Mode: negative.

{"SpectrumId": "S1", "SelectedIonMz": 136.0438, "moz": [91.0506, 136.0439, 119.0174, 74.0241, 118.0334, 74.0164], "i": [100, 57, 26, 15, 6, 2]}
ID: Ion formula probably C4H10NO2S-. Elutes at 11.6 min. Energy setting: 77.

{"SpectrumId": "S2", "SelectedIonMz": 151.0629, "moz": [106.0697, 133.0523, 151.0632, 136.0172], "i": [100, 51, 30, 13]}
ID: Ion formula probably C6H7N4O-. This scan alone may not settle the call. Some main peaks are unassigned, so the spectrum may be mixed. Elutes at 11.7 min. Energy setting: 77.

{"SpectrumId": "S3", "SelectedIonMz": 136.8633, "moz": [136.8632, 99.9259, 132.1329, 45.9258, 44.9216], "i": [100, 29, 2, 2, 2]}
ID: Likely inorganic or metal-containing ion. This scan alone may not settle the call. Estimated probability 0.78. The spectrum may be mixed. Elutes at 11.7 min. Energy setting: 77.

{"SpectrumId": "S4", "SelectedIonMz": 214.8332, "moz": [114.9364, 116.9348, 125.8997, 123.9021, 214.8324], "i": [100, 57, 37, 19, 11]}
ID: Likely inorganic or metal-containing ion. Estimated probability 0.80. Elutes at 11.7 min. Energy setting: 77.

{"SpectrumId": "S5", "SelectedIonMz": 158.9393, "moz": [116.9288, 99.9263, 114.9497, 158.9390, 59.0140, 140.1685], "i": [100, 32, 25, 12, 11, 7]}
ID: Likely inorganic or metal-containing ion. Estimated probability 0.80. Elutes at 11.7 min. Energy setting: 77.

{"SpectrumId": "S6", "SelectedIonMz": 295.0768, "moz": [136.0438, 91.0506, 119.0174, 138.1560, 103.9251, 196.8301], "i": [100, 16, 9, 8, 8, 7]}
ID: Formula candidates: C13H15N2O4S- (52% of fragment height). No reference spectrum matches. Elutes at 11.7 min. Energy setting: 77.

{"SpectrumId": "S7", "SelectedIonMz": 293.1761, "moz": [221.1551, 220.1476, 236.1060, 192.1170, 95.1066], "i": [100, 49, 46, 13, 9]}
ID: Formula candidates: C17H25O4- (78% of fragment height). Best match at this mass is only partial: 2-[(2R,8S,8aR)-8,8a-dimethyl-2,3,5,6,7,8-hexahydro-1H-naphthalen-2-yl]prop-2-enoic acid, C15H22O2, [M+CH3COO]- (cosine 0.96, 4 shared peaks). Elutes at 11.7 min. Energy setting: 77.

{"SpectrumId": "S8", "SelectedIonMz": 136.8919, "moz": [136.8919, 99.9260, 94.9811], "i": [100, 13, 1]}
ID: Likely inorganic or metal-containing ion. This scan alone may not settle the call. Estimated probability 0.78. Elutes at 11.7 min. Energy setting: 77.

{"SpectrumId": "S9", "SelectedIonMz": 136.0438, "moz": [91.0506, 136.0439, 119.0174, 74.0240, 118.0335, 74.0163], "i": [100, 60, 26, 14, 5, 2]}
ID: Ion formula probably C4H10NO2S-. Elutes at 11.7 min. Energy setting: 77.

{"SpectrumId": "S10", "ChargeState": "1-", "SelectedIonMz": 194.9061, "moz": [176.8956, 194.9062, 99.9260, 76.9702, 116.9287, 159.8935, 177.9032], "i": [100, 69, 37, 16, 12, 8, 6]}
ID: Likely inorganic or metal-containing ion. Estimated probability 0.80. Elutes at 11.7 min. Energy setting: 77.

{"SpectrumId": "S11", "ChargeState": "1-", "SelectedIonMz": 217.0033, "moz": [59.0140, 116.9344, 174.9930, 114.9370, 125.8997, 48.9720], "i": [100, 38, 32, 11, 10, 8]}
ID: Losses from the precursor: C2H2O to 174.9930. Formula: undetermined. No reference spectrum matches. Elutes at 11.7 min. Energy setting: 77.

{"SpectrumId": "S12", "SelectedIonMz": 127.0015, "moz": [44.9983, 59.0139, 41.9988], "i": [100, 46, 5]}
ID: Likely salt cluster ion: C3H4O4Na-. Estimated probability 0.97. Elutes at 11.7 min. Energy setting: 77.

{"SpectrumId": "S13", "ChargeState": "1-", "SelectedIonMz": 146.0461, "moz": [102.0563, 128.0356, 146.0460, 51.0500], "i": [100, 44, 34, 4], "annotation": ["C4H8NO2- (CO2 lost)", "C5H6NO3- (H2O lost)", "C5H8NO4- precursor", ""]}
ID: [M-H]- of C5H9NO4; a weak lead is glutamic acid, NC(CCC(=O)O)C(=O)O or something close to it. Likely class: Carboxylic acids and derivatives. Estimated probability 0.52. Elutes at 11.7 min. Energy setting: 77.
Chance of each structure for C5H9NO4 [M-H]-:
- 48% glutamic acid, NC(CCC(=O)O)C(=O)O
- 9% threo-beta-Methylaspartic acid, CC(C(=O)O)C(N)C(=O)O
- 7% 3-Aminopentanedioic acid, NC(CC(=O)O)CC(=O)O
- 36% none of these

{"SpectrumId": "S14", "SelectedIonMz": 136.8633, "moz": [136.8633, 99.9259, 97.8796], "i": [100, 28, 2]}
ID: Likely inorganic or metal-containing ion. This scan alone may not settle the call. Estimated probability 0.78. The spectrum may be mixed. Elutes at 11.7 min. Energy setting: 77.

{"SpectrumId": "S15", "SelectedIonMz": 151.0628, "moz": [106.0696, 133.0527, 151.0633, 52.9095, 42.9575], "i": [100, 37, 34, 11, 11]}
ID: Ion formula probably C6H7N4O-. This scan alone may not settle the call. Some main peaks are unassigned, so the spectrum may be mixed. Elutes at 11.7 min. Energy setting: 77.

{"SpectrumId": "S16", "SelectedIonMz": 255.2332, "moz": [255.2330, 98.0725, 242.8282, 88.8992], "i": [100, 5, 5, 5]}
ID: Ion formula probably C16H31O2-. Elutes at 11.7 min. Energy setting: 77.

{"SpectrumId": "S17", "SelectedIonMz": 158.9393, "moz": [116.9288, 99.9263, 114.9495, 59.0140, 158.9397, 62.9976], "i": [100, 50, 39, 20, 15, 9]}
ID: Likely inorganic or metal-containing ion. Estimated probability 0.80. Elutes at 11.7 min. Energy setting: 77.

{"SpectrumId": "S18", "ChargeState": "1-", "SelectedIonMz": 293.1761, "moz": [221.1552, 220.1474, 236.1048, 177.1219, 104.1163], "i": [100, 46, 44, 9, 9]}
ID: Formula candidates: C17H25O4- (80% of fragment height). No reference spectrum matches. Elutes at 11.7 min. Energy setting: 77.

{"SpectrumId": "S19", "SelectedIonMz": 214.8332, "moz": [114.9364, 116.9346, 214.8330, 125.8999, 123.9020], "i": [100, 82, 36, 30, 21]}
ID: Likely inorganic or metal-containing ion. Estimated probability 0.80. Elutes at 11.7 min. Energy setting: 77.

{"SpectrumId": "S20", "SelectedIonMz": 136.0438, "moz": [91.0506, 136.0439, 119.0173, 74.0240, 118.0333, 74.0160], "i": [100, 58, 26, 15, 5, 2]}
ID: Ion formula probably C4H10NO2S-. Elutes at 11.7 min. Energy setting: 77.

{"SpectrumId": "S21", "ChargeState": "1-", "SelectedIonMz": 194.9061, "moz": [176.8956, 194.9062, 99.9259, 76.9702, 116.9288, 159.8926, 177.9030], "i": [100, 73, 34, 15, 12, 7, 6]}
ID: Likely inorganic or metal-containing ion. Estimated probability 0.80. Elutes at 11.7 min. Energy setting: 77.

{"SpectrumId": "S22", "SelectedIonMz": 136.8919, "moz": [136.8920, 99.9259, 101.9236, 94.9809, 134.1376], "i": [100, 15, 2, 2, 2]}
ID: Likely inorganic or metal-containing ion. This scan alone may not settle the call. Estimated probability 0.78. Elutes at 11.7 min. Energy setting: 77.

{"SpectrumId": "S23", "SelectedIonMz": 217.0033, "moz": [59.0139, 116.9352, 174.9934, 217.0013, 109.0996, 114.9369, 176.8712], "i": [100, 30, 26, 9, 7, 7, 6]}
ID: Losses from the precursor: C2H2O to 174.9934. Formula candidates: C4H11O6P2- (53% of fragment height). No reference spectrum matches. Elutes at 11.8 min. Energy setting: 77.

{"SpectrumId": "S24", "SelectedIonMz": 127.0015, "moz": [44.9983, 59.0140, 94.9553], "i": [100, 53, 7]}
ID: Likely salt cluster ion: C3H4O4Na-. Estimated probability 0.97. Elutes at 11.8 min. Energy setting: 77.

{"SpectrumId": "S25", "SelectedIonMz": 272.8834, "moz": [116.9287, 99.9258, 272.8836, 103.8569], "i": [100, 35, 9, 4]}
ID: Likely inorganic or metal-containing ion. This scan alone may not settle the call. Estimated probability 0.78. Elutes at 11.8 min. Energy setting: 77.

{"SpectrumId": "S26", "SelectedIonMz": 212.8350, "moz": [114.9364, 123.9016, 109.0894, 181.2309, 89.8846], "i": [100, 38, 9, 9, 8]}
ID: Likely inorganic or metal-containing ion. Estimated probability 0.65. Elutes at 11.8 min. Energy setting: 77.

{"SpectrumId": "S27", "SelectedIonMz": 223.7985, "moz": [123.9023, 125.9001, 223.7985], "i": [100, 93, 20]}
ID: Likely inorganic or metal-containing ion. This scan alone may not settle the call. Estimated probability 0.78. Elutes at 11.8 min. Energy setting: 77.

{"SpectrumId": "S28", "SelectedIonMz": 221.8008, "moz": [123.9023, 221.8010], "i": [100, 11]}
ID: Likely inorganic or metal-containing ion. Estimated probability 0.65. Elutes at 11.8 min. Energy setting: 77.

{"SpectrumId": "S29", "SelectedIonMz": 146.0461, "moz": [102.0563, 128.0357, 146.0466, 89.1053, 65.9547, 57.0322], "i": [100, 39, 36, 8, 8, 7], "annotation": ["C4H8NO2- (CO2 lost)", "C5H6NO3- (H2O lost)", "C5H8NO4- precursor", "", "", ""]}
ID: Tentatively glutamic acid, NC(CCC(=O)O)C(=O)O (C5H9NO4, [M-H]-). Estimated probability 0.60. Elutes at 11.8 min. Energy setting: 77.
Chance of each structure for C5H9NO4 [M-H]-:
- 60% glutamic acid, NC(CCC(=O)O)C(=O)O
- 5% threo-beta-Methylaspartic acid, CC(C(=O)O)C(N)C(=O)O
- 4% 3-Aminopentanedioic acid, NC(CC(=O)O)CC(=O)O
- 31% none of these

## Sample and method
MS platform: Thermo Orbitrap Exploris 240
Preparation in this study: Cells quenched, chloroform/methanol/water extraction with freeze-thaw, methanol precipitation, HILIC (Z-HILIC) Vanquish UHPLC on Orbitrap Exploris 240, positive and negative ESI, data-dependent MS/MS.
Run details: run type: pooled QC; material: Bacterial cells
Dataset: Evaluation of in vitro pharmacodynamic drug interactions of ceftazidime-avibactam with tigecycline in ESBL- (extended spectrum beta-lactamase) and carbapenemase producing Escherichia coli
